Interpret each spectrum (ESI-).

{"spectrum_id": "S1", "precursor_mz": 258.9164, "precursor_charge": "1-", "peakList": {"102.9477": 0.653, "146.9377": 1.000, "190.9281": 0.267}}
Reads as inorganic or metal-containing ion. It comes off at 4.1 min.

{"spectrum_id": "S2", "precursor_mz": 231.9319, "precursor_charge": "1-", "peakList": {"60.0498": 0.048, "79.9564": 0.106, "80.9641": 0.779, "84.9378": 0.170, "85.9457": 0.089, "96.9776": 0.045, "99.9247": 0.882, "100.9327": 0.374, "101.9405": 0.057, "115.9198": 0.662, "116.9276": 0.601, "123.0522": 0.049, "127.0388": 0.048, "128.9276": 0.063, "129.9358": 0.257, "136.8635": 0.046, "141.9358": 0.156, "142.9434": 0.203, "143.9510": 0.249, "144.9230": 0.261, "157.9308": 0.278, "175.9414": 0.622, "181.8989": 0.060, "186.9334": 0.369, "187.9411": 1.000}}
Reads as inorganic or metal-containing ion. It comes off at 4.1 min.

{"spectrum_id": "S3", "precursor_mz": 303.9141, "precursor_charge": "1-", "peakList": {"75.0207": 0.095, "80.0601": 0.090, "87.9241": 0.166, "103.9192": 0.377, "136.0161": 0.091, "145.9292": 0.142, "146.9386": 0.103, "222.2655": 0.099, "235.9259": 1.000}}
Reads as inorganic or metal-containing ion. It comes off at 4.8 min.

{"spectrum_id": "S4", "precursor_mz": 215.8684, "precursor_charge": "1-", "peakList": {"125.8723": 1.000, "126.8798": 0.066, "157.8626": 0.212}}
Reads as inorganic or metal-containing ion. It comes off at 4.1 min.

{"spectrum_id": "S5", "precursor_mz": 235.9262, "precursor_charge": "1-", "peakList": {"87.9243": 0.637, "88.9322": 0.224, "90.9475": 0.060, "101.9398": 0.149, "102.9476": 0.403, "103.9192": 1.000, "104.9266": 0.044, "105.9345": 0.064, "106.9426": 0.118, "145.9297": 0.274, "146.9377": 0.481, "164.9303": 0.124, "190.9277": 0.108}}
Reads as inorganic or metal-containing ion. It comes off at 4.7 min.

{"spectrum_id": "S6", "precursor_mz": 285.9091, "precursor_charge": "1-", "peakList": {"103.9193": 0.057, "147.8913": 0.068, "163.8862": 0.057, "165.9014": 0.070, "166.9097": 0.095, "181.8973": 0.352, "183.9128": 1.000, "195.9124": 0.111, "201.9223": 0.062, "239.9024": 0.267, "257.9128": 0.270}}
Reads as inorganic or metal-containing ion. It comes off at 4.1 min.

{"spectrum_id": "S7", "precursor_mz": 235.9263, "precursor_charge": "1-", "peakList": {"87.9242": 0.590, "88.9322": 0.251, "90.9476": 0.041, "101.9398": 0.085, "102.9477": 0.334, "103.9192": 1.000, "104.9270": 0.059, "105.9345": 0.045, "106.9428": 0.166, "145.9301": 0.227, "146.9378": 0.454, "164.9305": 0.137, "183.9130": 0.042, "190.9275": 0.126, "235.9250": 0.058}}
Reads as inorganic or metal-containing ion. It comes off at 4.4 min.

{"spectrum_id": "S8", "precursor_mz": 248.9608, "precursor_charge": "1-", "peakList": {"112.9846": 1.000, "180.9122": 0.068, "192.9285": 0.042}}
Reads as inorganic or metal-containing ion. It comes off at 4.3 min.

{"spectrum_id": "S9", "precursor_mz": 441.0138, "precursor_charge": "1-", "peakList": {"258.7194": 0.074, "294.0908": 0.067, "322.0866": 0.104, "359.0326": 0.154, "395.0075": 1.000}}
Ion formula probably C13H20Cl3O10-. A better scan would help confirm this. It comes off at 4.7 min.

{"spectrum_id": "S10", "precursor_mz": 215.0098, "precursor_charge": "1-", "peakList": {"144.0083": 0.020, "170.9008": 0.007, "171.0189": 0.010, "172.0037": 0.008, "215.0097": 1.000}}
Likely formula C10H4N2O4 ([M-H]-, ion C10H3N2O4-). It comes off at 4.0 min.
Candidates for C10H4N2O4 [M-H]-, with the chance of each: pyrrolo[3,4-f]isoindole-1,3,5,7-tetrone, O=c1[nH]c(=O)c2cc3c(=O)[nH]c(=O)c3cc12 48%; 3,5-diiminofuro[3,4-f][2]benzofuran-1,7-dione, N=c1oc(=O)c2cc3c(=O)oc(=N)c3cc12 4%; none of these 48%

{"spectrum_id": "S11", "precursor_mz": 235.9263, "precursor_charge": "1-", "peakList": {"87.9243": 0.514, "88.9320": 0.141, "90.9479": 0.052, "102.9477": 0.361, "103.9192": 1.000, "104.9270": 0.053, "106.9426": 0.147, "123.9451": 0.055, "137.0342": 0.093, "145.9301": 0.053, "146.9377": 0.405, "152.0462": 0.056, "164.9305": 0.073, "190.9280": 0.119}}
Reads as inorganic or metal-containing ion. It comes off at 4.0 min.

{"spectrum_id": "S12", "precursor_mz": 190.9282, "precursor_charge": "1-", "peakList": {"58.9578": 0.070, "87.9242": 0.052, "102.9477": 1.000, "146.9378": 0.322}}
Reads as inorganic or metal-containing ion. It comes off at 4.0 min.

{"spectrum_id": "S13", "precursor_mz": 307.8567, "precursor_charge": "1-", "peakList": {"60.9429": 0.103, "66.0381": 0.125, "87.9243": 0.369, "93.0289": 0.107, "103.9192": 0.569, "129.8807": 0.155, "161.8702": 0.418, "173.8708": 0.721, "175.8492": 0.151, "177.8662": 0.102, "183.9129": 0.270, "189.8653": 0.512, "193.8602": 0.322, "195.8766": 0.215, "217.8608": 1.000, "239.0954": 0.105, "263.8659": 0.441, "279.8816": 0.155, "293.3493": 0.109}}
Reads as inorganic or metal-containing ion. It comes off at 4.1 min.

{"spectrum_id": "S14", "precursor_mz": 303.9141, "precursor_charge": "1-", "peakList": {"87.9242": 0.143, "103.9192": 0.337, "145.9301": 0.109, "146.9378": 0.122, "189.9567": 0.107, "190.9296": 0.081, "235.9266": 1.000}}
Reads as inorganic or metal-containing ion. It comes off at 4.2 min.

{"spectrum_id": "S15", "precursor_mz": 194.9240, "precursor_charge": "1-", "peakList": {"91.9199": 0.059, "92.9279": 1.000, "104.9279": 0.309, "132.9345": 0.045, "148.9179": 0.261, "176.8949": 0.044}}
Reads as inorganic or metal-containing ion. It comes off at 4.1 min.

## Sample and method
Organism or sample type: Homo sapiens
Acquired on: Thermo Q Exactive HF hybrid Orbitrap
Material: stool
Clinical group: no peanut allergy
Method: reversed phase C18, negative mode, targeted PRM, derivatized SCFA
Time: mid-childhood
Sample metadata: chromatography: Reversed phase; Acquity BEH C18 (150 x 2mm, 1.7um); treatment: control_mid-childhood
Study: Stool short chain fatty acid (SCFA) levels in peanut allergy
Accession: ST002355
